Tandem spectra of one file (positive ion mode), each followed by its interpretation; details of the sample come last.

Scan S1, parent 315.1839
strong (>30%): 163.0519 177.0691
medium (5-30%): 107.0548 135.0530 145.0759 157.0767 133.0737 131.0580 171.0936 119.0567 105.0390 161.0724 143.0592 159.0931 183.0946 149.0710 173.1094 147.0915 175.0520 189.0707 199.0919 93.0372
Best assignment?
By mass alone: 147.0915 C9H11N2+, 145.0759 C9H9N2+. Formula: undetermined. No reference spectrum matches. Eluted at 309 s.

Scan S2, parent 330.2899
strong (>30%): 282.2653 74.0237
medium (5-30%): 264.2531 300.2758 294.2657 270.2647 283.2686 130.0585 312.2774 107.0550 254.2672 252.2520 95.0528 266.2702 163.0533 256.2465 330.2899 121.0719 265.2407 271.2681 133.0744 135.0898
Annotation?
By mass alone: 74.0237 C2H4NO2+. Formula: undetermined. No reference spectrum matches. Eluted at 309 s.

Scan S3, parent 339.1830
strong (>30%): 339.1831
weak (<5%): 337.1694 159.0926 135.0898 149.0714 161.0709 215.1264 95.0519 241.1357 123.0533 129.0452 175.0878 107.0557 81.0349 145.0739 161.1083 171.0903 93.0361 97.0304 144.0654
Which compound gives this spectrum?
By mass alone: 129.0452 C8H5N2+. Formula: undetermined. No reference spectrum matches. Eluted at 311 s.

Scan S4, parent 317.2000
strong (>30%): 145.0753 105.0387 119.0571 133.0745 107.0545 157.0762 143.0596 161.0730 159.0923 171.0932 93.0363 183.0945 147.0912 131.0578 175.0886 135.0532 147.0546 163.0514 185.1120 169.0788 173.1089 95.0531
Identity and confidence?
By mass alone: 159.0923 C10H11N2+, 157.0762 C10H9N2+, 147.0912 C9H11N2+. Possible markers: 159.0923 (tryptophan immonium). Formula: undetermined. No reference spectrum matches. Eluted at 312 s.

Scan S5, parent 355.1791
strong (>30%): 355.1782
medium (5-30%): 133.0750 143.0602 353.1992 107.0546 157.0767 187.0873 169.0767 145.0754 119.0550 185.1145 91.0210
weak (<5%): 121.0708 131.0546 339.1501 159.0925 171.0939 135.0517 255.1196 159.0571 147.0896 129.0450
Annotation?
By mass alone: 169.0767 C11H9N2+, 143.0602 C9H7N2+, 129.0450 C8H5N2+. Formula: undetermined. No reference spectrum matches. Eluted at 313 s.

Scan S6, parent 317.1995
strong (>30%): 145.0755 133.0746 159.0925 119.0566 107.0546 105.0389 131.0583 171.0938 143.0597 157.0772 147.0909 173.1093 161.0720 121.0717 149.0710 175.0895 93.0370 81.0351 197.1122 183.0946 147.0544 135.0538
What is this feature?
By mass alone: 145.0755 C9H9N2+. Formula: undetermined. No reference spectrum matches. Eluted at 314 s.

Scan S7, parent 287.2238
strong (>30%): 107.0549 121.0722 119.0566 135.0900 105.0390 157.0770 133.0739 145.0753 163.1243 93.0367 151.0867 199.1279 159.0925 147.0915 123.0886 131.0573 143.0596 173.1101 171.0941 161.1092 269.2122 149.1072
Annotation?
Losses from the precursor: H2O to 269.2122. By mass alone: 149.1072 C9H13N2+, 147.0915 C9H11N2+. Formula: undetermined. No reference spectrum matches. Eluted at 315 s.

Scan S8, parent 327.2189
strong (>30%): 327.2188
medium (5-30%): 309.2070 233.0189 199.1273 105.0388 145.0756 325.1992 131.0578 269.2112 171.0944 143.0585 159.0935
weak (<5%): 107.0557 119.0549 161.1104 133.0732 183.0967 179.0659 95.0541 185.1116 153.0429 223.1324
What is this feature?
Losses from the precursor: H2O to 309.2070. By mass alone: 145.0756 C9H9N2+. Formula: undetermined. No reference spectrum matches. Eluted at 317 s.

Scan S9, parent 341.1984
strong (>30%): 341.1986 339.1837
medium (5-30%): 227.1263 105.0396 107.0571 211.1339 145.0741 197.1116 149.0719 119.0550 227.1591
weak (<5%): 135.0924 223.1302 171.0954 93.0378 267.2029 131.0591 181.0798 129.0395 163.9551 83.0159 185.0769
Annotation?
Formula: undetermined. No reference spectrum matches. Eluted at 317 s.

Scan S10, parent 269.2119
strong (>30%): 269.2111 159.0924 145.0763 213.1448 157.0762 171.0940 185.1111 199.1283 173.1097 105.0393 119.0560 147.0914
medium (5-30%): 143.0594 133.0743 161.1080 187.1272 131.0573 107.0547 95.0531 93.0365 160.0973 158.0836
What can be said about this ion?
Formula: undetermined. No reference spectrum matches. Eluted at 317 s.

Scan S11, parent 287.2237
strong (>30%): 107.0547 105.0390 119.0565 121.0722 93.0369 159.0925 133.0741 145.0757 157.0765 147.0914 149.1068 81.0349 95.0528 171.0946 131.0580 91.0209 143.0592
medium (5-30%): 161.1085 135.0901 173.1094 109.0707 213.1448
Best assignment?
By mass alone: 157.0765 C10H9N2+, 149.1068 C9H13N2+, 147.0914 C9H11N2+, 145.0757 C9H9N2+. Formula: undetermined. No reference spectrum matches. Eluted at 318 s.

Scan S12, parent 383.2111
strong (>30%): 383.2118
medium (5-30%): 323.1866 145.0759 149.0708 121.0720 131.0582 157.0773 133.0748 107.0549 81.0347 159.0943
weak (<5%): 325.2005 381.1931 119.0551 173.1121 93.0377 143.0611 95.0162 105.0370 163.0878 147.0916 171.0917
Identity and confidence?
By mass alone: 171.0917 C11H11N2+, 147.0916 C9H11N2+, 145.0759 C9H9N2+. Formula: undetermined. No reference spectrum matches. Eluted at 319 s.

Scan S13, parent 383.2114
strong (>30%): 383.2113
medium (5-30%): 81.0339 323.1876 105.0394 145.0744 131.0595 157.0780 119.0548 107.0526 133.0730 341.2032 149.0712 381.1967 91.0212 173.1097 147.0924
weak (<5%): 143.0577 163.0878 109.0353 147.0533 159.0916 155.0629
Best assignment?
By mass alone: 159.0916 C10H11N2+, 81.0339 C5H5O+. Possible markers: 159.0916 (tryptophan immonium). Formula: undetermined. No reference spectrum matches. Eluted at 319 s.

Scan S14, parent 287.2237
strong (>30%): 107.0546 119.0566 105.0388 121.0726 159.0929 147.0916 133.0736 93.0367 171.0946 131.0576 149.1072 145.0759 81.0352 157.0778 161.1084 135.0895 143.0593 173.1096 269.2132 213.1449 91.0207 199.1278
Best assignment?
Losses from the precursor: H2O to 269.2132. By mass alone: 149.1072 C9H13N2+, 147.0916 C9H11N2+, 145.0759 C9H9N2+. Formula: undetermined. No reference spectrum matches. Eluted at 320 s.

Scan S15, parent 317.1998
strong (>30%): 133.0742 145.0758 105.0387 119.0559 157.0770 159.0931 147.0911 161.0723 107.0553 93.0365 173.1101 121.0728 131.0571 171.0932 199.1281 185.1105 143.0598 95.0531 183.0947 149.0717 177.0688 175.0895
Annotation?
By mass alone: 147.0911 C9H11N2+, 145.0758 C9H9N2+, 143.0598 C9H7N2+. Formula: undetermined. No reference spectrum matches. Eluted at 321 s.

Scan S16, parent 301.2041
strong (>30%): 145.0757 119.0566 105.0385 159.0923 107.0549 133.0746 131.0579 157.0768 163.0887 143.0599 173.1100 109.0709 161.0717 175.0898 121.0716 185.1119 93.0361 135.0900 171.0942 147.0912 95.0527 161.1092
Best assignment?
Formula: undetermined. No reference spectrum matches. Eluted at 322 s.

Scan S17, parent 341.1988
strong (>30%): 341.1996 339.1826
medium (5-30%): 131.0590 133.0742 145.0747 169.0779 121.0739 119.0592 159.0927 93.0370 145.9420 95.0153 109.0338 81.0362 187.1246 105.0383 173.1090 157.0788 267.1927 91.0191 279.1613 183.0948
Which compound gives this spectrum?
Formula: undetermined. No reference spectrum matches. Eluted at 322 s.

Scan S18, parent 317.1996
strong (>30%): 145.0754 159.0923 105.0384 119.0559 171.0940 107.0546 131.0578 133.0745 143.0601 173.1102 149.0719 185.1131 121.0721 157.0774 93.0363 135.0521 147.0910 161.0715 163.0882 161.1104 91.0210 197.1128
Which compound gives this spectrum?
By mass alone: 159.0923 C10H11N2+, 145.0754 C9H9N2+, 143.0601 C9H7N2+. Possible markers: 159.0923 (tryptophan immonium). Formula: undetermined. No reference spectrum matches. Eluted at 323 s.

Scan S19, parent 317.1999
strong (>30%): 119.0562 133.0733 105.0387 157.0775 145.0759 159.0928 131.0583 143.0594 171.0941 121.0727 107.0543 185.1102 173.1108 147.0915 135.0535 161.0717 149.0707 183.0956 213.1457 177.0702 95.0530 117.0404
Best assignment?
By mass alone: 147.0915 C9H11N2+, 145.0759 C9H9N2+. Formula: undetermined. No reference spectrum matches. Eluted at 325 s.

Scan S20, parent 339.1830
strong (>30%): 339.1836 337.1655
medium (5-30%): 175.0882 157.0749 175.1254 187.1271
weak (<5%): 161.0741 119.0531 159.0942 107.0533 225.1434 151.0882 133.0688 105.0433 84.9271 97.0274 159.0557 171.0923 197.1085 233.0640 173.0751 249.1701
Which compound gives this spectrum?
Tentative formulas, best first: C19H23N4O2+ (33% of fragment height). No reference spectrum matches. Eluted at 325 s.

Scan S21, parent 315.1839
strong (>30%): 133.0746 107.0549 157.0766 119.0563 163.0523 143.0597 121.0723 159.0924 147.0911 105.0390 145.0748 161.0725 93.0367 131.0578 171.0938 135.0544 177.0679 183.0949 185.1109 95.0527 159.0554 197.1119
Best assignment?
By mass alone: 157.0766 C10H9N2+, 147.0911 C9H11N2+. Formula: undetermined. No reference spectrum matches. Eluted at 328 s.

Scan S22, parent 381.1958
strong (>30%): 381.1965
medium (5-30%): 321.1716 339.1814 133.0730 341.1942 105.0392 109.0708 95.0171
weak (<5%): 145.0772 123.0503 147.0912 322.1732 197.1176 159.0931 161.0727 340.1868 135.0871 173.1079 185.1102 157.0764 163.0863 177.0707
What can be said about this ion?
By mass alone: 173.1079 C11H13N2+, 157.0764 C10H9N2+, 147.0912 C9H11N2+. Formula: undetermined. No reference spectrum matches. Eluted at 329 s.

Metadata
Species: Sarcophyton glaucum
MS platform: maXis
Preparation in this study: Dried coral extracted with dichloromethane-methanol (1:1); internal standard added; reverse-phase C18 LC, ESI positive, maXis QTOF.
Sample: method: C18 reverse phase, ESI positive, maXis; genotype: clade F; extract: dichloromethane-methanol (1:1); material: soft coral tissue, dried; latitude and longitude as deposited: 7.54 N, 134.47 E
Project: Sarcophyton coral samples from Palau
Tags: coral
Repository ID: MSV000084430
